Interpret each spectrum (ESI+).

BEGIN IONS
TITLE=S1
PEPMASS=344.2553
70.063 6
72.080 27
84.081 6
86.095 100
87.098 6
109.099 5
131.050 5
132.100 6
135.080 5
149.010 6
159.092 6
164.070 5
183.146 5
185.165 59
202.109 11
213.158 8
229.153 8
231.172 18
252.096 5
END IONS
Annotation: Likely formula C17H33N3O4 ([M+H]+, ion C17H34N3O4+). This scan alone may not settle the call. Retention time: 191 s.
Peak assignments: m/z 231.172 C14H21N3+• | m/z 229.153 C11H21N2O3+ (C6H13NO lost) | m/z 213.158 C11H21N2O2+ (C6H13NO2 lost) | m/z 185.165 C10H21N2O+ (C7H13NO3 lost) | m/z 164.070 C9H10NO2+ (C8H24N2O2 lost) | m/z 159.092 C10H11N2+ (C7H23NO4 lost) | m/z 135.080 C9H11O+ | m/z 86.095 C5H12N+ | m/z 84.081 C5H10N+ | m/z 72.080 C4H10N+

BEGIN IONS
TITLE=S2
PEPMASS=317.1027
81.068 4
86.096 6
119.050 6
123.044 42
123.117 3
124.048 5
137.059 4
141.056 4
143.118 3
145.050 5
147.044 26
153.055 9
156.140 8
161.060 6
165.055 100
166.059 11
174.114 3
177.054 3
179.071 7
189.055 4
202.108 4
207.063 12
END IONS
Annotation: Composition C17H17O6+; not identified further. This scan alone may not settle the call. Retention time: 193 s.
Peak assignments: m/z 189.055 C11H9O3+ (C6H8O3 lost) | m/z 179.071 C10H11O3+ (C7H6O3 lost) | m/z 165.055 C9H9O3+ (C8H8O3 lost) | m/z 161.060 C10H9O2+ (C7H8O4 lost) | m/z 153.055 C8H9O3+ (C9H8O3 lost) | m/z 147.044 C9H7O2+ (C8H10O4 lost) | m/z 145.050 C6H9O4+ (C11H8O2 lost) | m/z 123.044 C7H7O2+ (C10H10O4 lost)

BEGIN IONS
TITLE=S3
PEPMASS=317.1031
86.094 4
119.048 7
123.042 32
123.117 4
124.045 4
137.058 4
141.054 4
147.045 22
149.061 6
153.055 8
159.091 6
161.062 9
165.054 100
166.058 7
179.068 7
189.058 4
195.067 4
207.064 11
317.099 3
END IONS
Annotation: Composition C17H17O6+; not identified further. This scan alone may not settle the call. Retention time: 194 s.
Peak assignments: m/z 317.099 precursor | m/z 165.054 C9H9O3+ (C8H8O3 lost) | m/z 153.055 C8H9O3+ (C9H8O3 lost) | m/z 147.045 C9H7O2+ (C8H10O4 lost) | m/z 119.048 C8H7O+ (C9H10O5 lost)

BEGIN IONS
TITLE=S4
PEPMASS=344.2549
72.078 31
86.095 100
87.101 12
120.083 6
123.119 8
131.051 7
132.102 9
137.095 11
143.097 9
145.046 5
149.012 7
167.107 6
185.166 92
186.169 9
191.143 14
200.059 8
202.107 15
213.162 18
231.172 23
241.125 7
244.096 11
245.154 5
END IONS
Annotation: Tentative composition C17H34N3O4+. This scan alone may not settle the call. Retention time: 196 s.

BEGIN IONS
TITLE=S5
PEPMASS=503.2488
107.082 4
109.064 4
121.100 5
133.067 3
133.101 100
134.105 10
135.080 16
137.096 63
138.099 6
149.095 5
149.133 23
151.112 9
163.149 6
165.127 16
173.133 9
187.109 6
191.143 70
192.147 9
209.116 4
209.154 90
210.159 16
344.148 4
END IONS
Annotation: [M+H]+ of C24H38O11; a weak lead is CC1=C(C=CC(C)OC2OC(COC3OCC(O)C(O)C3O)C(O)C(O)C2O)C(C)(C)CC(=O)C1 or something close to it. Class: Fatty Acyls. Retention time: 201 s.
Peak assignments: m/z 191.143 C13H19O+ | m/z 173.133 C13H17+ | m/z 165.127 C11H17O+ | m/z 163.149 C12H19+ | m/z 151.112 C10H15O+ | m/z 149.133 C11H17+ | m/z 149.095 C10H13O+ | m/z 137.096 C9H13O+ | m/z 135.080 C9H11O+ | m/z 133.101 C10H13+ | m/z 121.100 C9H13+ | m/z 109.064 C7H9O+
Candidates for C24H38O11 [M+H]+, with the chance of each: CC1=C(C=CC(C)OC2OC(COC3OCC(O)C(O)C3O)C(O)C(O)C2O)C(C)(C)CC(=O)C1: 0.25 | CC1=CC(=O)CC(C)(C)C1C=CC(C)OC1OC(COC2OC(CO)C(O)C2O)C(O)C(O)C1O: 0.07 | CC1=C(C=CC(C)OC2OC(CO)C(O)C(O)C2OC2OCC(O)(CO)C2O)C(C)(C)CC(=O)C1: 0.05 | 3-Oxo-alpha-ionol 9-[apiosyl-(1->6)-glucoside], CC1=CC(=O)CC(C)(C)C1C=CC(C)OC1OC(COC2OCC(O)(CO)C2O)C(O)C(O)C1O: 0.03 | not listed: 0.60

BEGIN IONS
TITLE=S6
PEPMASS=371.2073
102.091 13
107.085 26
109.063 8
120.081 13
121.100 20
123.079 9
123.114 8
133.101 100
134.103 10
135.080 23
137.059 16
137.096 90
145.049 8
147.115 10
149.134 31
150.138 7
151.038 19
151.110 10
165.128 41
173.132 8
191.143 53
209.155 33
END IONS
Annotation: Losses from the precursor: C6H12O6 to 191.143. Small ions: 173.132 C13H17+, 165.128 C11H17O+, 137.096 C9H13O+, 135.080 C9H11O+, 133.101 C10H13+, 121.100 C9H13+, 120.081 C8H10N+, 107.085 C8H11+, 102.091 C5H12NO+. Formula: undetermined. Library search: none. Retention time: 204 s.

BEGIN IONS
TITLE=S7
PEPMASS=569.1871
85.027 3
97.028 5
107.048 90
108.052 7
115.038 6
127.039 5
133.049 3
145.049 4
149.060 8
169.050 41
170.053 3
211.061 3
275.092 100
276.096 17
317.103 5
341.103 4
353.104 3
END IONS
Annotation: Composition C26H33O14+; not identified further. Class: Flavonoids. Retention time: 207 s.
Peak assignments: m/z 169.050 C8H9O4+ | m/z 149.060 C9H9O2+ | m/z 127.039 C6H7O3+ | m/z 115.038 C5H7O3+ | m/z 107.048 C7H7O+ | m/z 97.028 C5H5O2+

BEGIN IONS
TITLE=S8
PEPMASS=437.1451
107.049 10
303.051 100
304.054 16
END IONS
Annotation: Composition C21H25O10+; not identified further. This scan alone may not settle the call. Retention time: 208 s.

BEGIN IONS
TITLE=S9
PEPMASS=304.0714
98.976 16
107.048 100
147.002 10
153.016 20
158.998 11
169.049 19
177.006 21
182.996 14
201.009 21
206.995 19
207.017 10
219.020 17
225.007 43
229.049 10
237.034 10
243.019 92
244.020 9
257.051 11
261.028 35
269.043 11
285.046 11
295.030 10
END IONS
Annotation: Reads as calcium adduct ion (CaC10H18NO7+). Retention time: 209 s.

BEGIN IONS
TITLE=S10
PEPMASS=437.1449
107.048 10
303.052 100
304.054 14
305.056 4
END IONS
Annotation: Tentative composition C21H25O10+. This scan alone may not settle the call. Retention time: 209 s.

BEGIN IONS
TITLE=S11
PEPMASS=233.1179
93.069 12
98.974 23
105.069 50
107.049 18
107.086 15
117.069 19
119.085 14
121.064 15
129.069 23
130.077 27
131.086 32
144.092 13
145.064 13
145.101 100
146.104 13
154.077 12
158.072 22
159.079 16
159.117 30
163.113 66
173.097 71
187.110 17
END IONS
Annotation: Likely formula C14H16O3 ([M+H]+, ion C14H17O3+). Retention time: 215 s.
Peak assignments: m/z 173.097 C12H13O+ (C2H4O2 lost) | m/z 159.117 C12H15+ (C2H2O3 lost) | m/z 158.072 C11H10O+• | m/z 154.077 C12H10+• | m/z 145.101 C11H13+ (C3H4O3 lost) | m/z 145.064 C10H9O+ (C4H8O2 lost) | m/z 144.092 C11H12+• | m/z 131.086 C10H11+ (C4H6O3 lost) | m/z 130.077 C10H10+• | m/z 129.069 C10H9+ (C4H8O3 lost) | m/z 121.064 C8H9O+ (C6H8O2 lost) | m/z 119.085 C9H11+ (C5H6O3 lost) | m/z 117.069 C9H9+ (C5H8O3 lost) | m/z 107.086 C8H11+ (C6H6O3 lost) | m/z 107.049 C7H7O+ (C7H10O2 lost) | m/z 93.069 C7H9+ (C7H8O3 lost)

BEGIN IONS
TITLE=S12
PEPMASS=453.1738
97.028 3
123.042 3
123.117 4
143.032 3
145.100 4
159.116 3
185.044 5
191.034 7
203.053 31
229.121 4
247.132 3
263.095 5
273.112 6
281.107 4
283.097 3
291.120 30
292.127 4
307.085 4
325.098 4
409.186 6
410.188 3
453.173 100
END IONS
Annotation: Likely formula C20H30O10 ([M+Na]+, ion C20H30NaO10+). Retention time: 215 s.
Peak assignments: m/z 453.173 precursor | m/z 292.127 C14H21NaO5+• | m/z 291.120 C14H20NaO5+ (C6H10O5 lost) | m/z 283.097 C17H15O4+ (C3H15NaO6 lost) | m/z 247.132 C15H19O3+ | m/z 229.121 C15H17O2+ | m/z 203.053 C6H12NaO6+ | m/z 191.034 C10H7O4+ | m/z 185.044 C8H9O5+ | m/z 159.116 C12H15+ | m/z 145.100 C11H13+ | m/z 143.032 C4H8NaO4+ | m/z 123.117 C9H15+ | m/z 123.042 C5H8NaO2+ | m/z 97.028 C5H5O2+

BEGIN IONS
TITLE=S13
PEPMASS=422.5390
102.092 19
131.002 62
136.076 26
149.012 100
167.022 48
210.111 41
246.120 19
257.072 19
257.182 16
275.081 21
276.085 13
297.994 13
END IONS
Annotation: Small ions: 136.076 C8H10NO+, 102.092 C5H12NO+. Possible markers: 136.076 (tyrosine immonium). Formula: undetermined. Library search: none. Retention time: 224 s.

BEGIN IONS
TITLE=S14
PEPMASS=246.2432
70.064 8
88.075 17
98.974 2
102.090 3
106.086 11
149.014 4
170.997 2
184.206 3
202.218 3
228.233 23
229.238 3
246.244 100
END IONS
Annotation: Tentative formulas, best first: C14H32NO2+ (52% of fragment height). The first would be C14H31NO2 as [M+H]+. If C14H32NO2+: fragments: 228.233 C14H30NO+, 184.206 C12H26N+, 106.086 C4H12NO2+, 88.075 C4H10NO+, 70.064 C4H8N+. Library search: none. Retention time: 271 s.

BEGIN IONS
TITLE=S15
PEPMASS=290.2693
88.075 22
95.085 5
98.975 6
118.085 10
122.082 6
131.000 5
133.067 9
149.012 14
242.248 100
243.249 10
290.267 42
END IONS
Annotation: Tentative composition C16H36NO3+. This scan alone may not settle the call. Retention time: 319 s.
Peak assignments: m/z 290.267 precursor | m/z 242.248 C15H32NO+ (CH4O2 lost) | m/z 95.085 C7H11+ (C9H25NO3 lost) | m/z 88.075 C4H10NO+

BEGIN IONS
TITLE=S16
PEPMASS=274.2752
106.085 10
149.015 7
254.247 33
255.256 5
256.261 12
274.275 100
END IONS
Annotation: Composition C16H36NO2+; not identified further. Retention time: 320 s.

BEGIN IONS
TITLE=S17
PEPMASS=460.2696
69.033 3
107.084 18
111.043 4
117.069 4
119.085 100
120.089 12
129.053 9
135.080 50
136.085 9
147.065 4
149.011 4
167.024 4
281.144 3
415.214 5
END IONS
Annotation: Small ions: 119.085 C9H11+. Formula: undetermined. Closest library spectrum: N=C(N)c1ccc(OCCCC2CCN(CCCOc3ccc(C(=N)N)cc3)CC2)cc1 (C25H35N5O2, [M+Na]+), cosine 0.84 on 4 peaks; too weak to name it. Retention time: 350 s.

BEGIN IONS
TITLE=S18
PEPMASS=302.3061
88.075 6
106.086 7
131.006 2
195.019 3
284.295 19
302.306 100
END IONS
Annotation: Likely formula C18H39NO2 ([M+H]+, ion C18H40NO2+). Retention time: 354 s.
Peak assignments: m/z 302.306 precursor | m/z 284.295 C18H38NO+ (H2O lost) | m/z 106.086 C4H12NO2+ (C14H28 lost) | m/z 88.075 C4H10NO+
Candidates for C18H39NO2 [M+H]+, with the chance of each: 2,2'-(Tetradecylimino)diethanol, CCCCCCCCCCCCCCN(CCO)CCO: 0.35 | not listed: 0.65

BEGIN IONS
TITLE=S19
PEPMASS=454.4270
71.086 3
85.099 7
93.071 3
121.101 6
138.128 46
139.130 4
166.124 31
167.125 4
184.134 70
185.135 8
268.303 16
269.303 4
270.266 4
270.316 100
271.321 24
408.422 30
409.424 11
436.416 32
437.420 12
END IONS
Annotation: Losses from the precursor: H2O to 436.416. Small ions: 138.128 C9H16N+, 121.101 C9H13+. Formula: undetermined. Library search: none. Retention time: 553 s.

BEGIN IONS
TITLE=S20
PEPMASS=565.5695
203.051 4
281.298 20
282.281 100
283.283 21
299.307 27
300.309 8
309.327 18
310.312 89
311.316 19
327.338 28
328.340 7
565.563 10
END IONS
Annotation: Tentative composition C36H73N2O2+. This spectrum alone may not be enough to confirm it. Retention time: 589 s.

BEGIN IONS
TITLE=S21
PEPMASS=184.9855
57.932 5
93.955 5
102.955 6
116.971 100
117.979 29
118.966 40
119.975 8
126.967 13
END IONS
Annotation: Likely inorganic or metal-containing ion. Retention time: 598 s.

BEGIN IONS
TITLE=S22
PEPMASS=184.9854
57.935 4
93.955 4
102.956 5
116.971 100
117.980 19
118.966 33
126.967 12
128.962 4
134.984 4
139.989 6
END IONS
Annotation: Likely inorganic or metal-containing ion. Retention time: 601 s.

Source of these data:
Organism: Malus domestica
Acquired on: maXis
Sample: extract: ethanol-water (9:1); strain: Newtown Pippin; material: apple cider; method: maXis Impact HD, C18, positive
Tags: apple cider
